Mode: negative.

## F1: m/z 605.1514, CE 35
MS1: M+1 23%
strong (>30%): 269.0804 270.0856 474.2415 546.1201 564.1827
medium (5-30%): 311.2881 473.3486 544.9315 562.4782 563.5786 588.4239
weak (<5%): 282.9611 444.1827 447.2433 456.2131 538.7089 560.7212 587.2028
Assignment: Ion formula probably C28H29O15-. Much of the strong signal is not assigned to this ion. It comes off at 96.4 min.

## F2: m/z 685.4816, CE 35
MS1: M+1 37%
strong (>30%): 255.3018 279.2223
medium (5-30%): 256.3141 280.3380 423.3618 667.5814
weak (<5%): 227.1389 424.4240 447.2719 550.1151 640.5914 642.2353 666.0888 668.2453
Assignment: Ion formula probably C38H70O8P-. A better scan would help confirm this. It comes off at 96.2 min.

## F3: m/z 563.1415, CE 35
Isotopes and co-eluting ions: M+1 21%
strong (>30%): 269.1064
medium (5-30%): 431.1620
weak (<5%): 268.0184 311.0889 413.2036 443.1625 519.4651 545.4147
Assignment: Ion formula probably C26H27O14-. A better scan would help confirm this. Much of the strong signal is not assigned to this ion. It comes off at 96.4 min.

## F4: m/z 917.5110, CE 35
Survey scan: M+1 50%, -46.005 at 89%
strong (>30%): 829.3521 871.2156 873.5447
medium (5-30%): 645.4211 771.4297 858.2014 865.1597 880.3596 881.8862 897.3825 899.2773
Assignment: Ion formula probably C46H77O18-. Much of the strong signal is not assigned to this ion. It comes off at 96.6 min.

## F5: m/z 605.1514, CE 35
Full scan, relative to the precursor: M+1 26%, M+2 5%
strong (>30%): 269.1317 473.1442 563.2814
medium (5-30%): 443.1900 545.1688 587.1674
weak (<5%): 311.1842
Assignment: Ion formula probably C28H29O15-. A better scan would help confirm this. It comes off at 96.2 min.

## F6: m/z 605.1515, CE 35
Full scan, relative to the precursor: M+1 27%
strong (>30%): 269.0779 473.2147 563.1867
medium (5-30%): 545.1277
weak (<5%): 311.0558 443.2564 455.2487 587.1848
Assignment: Ion formula probably C28H29O15-. A better scan would help confirm this. Much of the strong signal is not assigned to this ion. It comes off at 96.3 min.

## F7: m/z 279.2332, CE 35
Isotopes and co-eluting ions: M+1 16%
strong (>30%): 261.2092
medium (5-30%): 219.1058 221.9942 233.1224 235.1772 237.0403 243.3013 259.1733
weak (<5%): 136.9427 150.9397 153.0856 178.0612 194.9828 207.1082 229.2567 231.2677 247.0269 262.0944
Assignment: Ion formula probably C18H31O2-. Another ion of the same compound would help confirm this. Much of the strong signal is not assigned to this ion. It comes off at 96.2 min.

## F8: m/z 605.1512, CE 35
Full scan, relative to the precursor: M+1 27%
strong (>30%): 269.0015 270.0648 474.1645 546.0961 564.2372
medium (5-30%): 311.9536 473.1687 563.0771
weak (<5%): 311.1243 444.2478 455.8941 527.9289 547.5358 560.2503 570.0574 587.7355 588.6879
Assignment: Ion formula probably C28H29O15-. A better scan would help confirm this. Much of the strong signal is not assigned to this ion. It comes off at 96.0 min.

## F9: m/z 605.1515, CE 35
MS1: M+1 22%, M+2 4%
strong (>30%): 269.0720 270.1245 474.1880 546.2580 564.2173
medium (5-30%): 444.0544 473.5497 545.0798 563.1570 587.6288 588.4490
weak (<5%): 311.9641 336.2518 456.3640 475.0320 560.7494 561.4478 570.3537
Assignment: Ion formula probably C28H29O15-. A better scan would help confirm this. Much of the strong signal is not assigned to this ion. It comes off at 96.5 min.

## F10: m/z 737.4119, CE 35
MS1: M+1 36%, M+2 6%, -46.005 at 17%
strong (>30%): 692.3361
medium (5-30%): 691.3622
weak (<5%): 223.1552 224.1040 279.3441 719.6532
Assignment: Ion formula probably C39H61O13-. Another ion of the same compound would help confirm this. It comes off at 96.1 min.

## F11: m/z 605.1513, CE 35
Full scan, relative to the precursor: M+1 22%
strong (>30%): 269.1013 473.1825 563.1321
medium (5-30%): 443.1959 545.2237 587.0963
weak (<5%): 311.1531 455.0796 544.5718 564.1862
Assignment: Ion formula probably C28H29O15-. A better scan would help confirm this. It comes off at 96.7 min.

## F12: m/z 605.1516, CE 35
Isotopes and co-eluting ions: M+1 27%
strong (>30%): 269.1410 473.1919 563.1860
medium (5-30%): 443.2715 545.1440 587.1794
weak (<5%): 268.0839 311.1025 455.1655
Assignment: Ion formula probably C28H29O15-. A better scan would help confirm this. Much of the strong signal is not assigned to this ion. It comes off at 96.7 min.

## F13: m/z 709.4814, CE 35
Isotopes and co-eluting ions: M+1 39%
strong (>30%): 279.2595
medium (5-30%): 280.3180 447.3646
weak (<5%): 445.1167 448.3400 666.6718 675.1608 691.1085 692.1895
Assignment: Ion formula probably C40H70O8P-. A better scan would help confirm this. Much of the strong signal is not assigned to this ion. It comes off at 96.6 min.

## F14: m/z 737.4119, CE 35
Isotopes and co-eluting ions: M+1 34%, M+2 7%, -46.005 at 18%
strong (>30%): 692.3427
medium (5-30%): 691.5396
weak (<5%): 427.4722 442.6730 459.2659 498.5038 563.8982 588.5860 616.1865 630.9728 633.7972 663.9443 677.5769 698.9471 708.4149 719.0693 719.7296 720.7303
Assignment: Ion formula probably C39H61O13-. Another ion of the same compound would help confirm this. It comes off at 96.2 min.

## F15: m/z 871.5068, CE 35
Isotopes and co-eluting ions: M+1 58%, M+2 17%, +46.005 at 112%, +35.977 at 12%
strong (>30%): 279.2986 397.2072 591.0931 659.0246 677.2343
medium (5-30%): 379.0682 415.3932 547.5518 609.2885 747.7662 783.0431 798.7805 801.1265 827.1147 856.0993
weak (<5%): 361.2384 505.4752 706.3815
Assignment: Ion formula probably C45H75O16-. Much of the strong signal is not assigned to this ion. It comes off at 96.7 min.

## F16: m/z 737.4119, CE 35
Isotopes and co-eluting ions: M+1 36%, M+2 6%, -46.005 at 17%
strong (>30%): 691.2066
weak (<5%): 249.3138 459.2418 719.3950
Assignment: Ion formula probably C39H61O13-. Another ion of the same compound would help confirm this. Much of the strong signal is not assigned to this ion. It comes off at 96.1 min.

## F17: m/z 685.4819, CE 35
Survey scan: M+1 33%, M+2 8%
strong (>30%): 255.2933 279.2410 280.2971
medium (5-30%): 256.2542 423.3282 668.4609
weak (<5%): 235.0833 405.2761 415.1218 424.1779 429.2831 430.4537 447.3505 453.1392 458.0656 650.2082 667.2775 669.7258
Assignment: Ion formula probably C38H70O8P-. A better scan would help confirm this. Much of the strong signal is not assigned to this ion. It comes off at 96.3 min.

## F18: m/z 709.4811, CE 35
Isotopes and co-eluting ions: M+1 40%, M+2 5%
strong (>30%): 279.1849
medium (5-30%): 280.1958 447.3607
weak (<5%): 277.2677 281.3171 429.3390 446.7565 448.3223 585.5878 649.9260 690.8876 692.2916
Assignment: Ion formula C40H70O8P-; adduct and structure open. A better scan would help confirm this. Much of the strong signal is not assigned to this ion. It comes off at 96.2 min.

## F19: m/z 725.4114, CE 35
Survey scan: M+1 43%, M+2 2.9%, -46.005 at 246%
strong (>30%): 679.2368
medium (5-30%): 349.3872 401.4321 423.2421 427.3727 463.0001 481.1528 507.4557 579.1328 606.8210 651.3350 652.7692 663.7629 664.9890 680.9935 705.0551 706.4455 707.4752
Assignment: Ion formula probably C38H61O13-. Much of the strong signal is not assigned to this ion. It comes off at 96.3 min.

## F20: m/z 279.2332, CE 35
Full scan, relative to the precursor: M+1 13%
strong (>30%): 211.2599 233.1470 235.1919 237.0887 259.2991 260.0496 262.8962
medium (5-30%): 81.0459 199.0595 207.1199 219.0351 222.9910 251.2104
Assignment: Ion formula probably C18H31O2-. A better scan would help confirm this. Much of the strong signal is not assigned to this ion. It comes off at 96.3 min.

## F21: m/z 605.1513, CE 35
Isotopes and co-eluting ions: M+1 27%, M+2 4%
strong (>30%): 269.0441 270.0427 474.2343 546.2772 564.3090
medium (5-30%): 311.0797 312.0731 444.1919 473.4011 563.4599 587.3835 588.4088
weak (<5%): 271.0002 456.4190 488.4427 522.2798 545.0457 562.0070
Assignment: Ion formula probably C28H29O15-. A better scan would help confirm this. Much of the strong signal is not assigned to this ion. It comes off at 96.4 min.

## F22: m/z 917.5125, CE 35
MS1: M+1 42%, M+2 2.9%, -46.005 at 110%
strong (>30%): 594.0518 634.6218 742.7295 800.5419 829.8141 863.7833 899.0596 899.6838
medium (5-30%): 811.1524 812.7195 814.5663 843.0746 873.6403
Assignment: Ion formula probably C46H77O18-. A better scan would help confirm this. Much of the strong signal is not assigned to this ion. It comes off at 96.7 min.

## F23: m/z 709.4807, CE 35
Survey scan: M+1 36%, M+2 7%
strong (>30%): 279.2117 [C21H27-]
medium (5-30%): 280.2355 447.3026 [C27H44O3P-]
weak (<5%): 429.4407 448.3322 665.5254 691.6933
Assignment: Ion C40H70O8P-, likely [M-H]- of C40H71O8P; structure open. Class: Glycerophospholipids. A better scan would help confirm this. (p = 0.93). It comes off at 96.1 min.
Possible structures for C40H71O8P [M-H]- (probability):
  CCCCCC=CCC=CCCCCCCCC(=O)OCC(COP(=O)(O)OC)OC(=O)CCCCCCCC=CCC=CCCCCC: 0.16
  CCCC=CCC=CCCCCCCCC(=O)OCC(COP(=O)(O)OCCC)OC(=O)CCCCCCCC=CCC=CCCCCC: 0.05
  CCCCC=CCC=CCCCCCCCC(=O)OCC(COP(=O)(O)OCC)OC(=O)CCCCCCCC=CCC=CCCCCC: 0.04
  none of these: 0.75

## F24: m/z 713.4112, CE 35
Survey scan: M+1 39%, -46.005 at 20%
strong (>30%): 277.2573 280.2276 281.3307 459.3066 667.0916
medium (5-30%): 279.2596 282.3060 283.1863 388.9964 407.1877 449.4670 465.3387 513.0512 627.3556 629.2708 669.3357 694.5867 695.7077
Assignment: Ion formula probably C37H61O13-. A better scan would help confirm this. Much of the strong signal is not assigned to this ion. It comes off at 96.4 min.

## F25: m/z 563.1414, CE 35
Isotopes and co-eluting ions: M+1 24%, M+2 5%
strong (>30%): 269.0673 [C12H13O7-]
medium (5-30%): 431.2244
weak (<5%): 293.0315 311.1848 443.0770 [C25H15O8-] 519.5872 543.1583 545.5196
Assignment: Ion formula probably C26H27O14-. A better scan would help confirm this. (p = 0.73). It comes off at 96.3 min.

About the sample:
Listed for the study as a whole: Petroselinum crispum, blank sample
Instrument: LTQ-FT (Thermo Fisher Scientific)
Sample: treatment: greenhouse grown, 15N labeled; cultivar: Paramount; tissue: shoot; organism: Petroselinum crispum
Data set: LC-MS analysis of parsley
